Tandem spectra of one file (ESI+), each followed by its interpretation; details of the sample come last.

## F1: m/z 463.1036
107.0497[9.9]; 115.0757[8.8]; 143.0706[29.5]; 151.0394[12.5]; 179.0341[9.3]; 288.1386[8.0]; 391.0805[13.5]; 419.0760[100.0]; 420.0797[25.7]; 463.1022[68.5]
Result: Low-mass fragments fit 115.0757 C6H11O2+, 107.0497 C7H7O+. Elutes at 6.0 min.

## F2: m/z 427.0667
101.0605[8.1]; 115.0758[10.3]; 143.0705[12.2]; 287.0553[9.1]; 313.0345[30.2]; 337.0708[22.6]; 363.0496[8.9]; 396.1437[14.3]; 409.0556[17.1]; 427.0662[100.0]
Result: Low-mass fragments fit 115.0758 C6H11O2+, 101.0605 C5H9O2+. Elutes at 5.9 min.

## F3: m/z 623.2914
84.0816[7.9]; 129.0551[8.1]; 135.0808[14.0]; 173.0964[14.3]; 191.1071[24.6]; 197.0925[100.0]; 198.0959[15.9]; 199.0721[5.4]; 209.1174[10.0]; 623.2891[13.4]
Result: Low-mass fragments fit 135.0808 C9H11O+, 129.0551 C6H9O3+, 84.0816 C5H10N+. Elutes at 6.0 min.

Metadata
Organism: Fusarium fujikuroi
Mass spectrometer: Q Exactive
Treatment: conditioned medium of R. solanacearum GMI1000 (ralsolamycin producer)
Medium: high-nitrogen ICI medium (60 mM NH4NO3)
Material: culture extract
Dataset: Fusarium
